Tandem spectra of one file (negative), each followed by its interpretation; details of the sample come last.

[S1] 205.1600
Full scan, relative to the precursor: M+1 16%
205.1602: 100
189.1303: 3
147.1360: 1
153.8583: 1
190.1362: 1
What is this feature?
Composition C14H21O-; not identified further. A better scan would help confirm this. RT = 8.3 min

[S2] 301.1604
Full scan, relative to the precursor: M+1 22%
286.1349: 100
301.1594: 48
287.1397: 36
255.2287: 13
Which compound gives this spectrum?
Tentative composition C22H21O-. A better scan would help confirm this. RT = 8.3 min

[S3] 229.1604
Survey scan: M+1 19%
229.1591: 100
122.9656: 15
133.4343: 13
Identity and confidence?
Composition C16H21O-; not identified further. A better scan would help confirm this. RT = 8.4 min

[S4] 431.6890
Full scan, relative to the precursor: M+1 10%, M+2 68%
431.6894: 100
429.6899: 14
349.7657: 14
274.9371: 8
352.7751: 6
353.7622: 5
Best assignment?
Reads as inorganic or metal-containing ion. A better scan would help confirm this. RT = 8.5 min

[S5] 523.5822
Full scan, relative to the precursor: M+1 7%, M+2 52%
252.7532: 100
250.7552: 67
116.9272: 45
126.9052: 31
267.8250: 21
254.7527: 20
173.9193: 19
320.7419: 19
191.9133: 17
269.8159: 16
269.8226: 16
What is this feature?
Reads as inorganic or metal-containing ion. RT = 8.5 min

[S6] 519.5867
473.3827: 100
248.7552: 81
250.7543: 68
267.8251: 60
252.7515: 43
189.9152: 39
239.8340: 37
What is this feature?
Reads as inorganic or metal-containing ion. The spectrum may be mixed. RT = 8.6 min

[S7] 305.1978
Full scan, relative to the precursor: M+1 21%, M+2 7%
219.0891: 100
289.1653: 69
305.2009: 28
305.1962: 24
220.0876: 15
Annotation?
Tentative composition C15H29O6-. A better scan would help confirm this. RT = 8.6 min

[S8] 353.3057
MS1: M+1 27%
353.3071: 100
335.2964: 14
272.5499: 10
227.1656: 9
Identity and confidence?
Likely formula C22H42O3 ([M-H]-, ion C22H41O3-). RT = 8.6 min.
Peak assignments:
- 353.3071 C22H41O3- precursor
- 335.2964 C22H39O2- loss of H2O
- 227.1656 C13H23O3-

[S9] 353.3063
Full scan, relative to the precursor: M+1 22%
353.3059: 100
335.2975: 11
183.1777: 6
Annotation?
Composition C22H41O3-; not identified further. A better scan would help confirm this. RT = 8.6 min

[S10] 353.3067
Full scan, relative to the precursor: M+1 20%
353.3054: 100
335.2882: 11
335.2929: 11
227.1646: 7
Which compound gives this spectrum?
Composition C22H41O3-; not identified further. A better scan would help confirm this. RT = 8.6 min

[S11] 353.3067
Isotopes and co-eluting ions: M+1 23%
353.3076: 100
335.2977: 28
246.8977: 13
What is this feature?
Composition C22H41O3-; not identified further. A better scan would help confirm this. RT = 8.6 min

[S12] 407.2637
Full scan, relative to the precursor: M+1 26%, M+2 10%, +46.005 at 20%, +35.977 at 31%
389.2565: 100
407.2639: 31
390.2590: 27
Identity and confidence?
Tentative composition C20H39O8-. A better scan would help confirm this. RT = 8.7 min

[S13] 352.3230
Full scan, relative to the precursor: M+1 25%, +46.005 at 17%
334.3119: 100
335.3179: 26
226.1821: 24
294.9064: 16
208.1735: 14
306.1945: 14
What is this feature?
Likely formula C22H43NO2 ([M-H]-, ion C22H42NO2-). RT = 8.8 min.
Peak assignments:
- 334.3119 C22H40NO- loss of H2O
- 226.1821 C13H24NO2-

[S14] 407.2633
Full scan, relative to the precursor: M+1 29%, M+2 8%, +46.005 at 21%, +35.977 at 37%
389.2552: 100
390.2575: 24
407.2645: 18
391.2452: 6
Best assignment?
Tentative composition C20H39O8-. A better scan would help confirm this. RT = 8.8 min.
Peak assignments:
- 407.2645 C20H39O8- precursor
- 389.2552 C20H37O7- loss of H2O

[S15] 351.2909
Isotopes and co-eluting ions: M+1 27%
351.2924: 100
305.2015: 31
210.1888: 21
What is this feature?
Composition C22H39O3-; not identified further. A better scan would help confirm this. RT = 8.8 min

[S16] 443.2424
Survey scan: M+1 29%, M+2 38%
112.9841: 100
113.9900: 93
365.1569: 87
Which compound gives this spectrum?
Composition C26H35O6-; not identified further. A better scan would help confirm this. Much of the strong signal is not assigned to this ion. RT = 8.9 min

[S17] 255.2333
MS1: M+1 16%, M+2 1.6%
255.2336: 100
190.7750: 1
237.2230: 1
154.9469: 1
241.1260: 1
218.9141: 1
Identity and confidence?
Tentative composition C16H31O2-. RT = 9.0 min

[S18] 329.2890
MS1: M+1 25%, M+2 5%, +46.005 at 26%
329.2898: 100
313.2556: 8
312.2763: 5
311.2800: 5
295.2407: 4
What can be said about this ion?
Tentative composition C20H41OS-. A better scan would help confirm this. RT = 9.0 min

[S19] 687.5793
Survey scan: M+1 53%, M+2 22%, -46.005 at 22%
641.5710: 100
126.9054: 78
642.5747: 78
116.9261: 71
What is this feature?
Tentative composition C40H79O8-. RT = 9.1 min

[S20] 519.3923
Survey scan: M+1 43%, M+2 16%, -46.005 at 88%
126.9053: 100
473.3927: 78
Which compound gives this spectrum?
Composition C28H55O8-; not identified further. A better scan would help confirm this. Much of the strong signal is not assigned to this ion. RT = 9.1 min

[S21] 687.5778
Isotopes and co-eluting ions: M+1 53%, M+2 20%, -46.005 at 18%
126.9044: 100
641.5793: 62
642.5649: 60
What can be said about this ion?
Tentative composition C40H79O8-. A better scan would help confirm this. Much of the strong signal is not assigned to this ion. RT = 9.2 min

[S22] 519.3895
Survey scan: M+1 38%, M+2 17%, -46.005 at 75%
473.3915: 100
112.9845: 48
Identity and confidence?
Composition C28H55O8-; not identified further. A better scan would help confirm this. RT = 9.2 min

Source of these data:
Organism or sample type: Asparagopsis taxiformis
Acquired on: Bruker timsTOF
Preparation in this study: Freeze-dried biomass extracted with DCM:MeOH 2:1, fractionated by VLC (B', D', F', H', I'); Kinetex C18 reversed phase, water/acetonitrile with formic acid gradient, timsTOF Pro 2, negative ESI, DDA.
Sampling year: 2021
Time: Summer
Material: gametophyte thalli
This injection: temp: 29; site: Bat galim
Data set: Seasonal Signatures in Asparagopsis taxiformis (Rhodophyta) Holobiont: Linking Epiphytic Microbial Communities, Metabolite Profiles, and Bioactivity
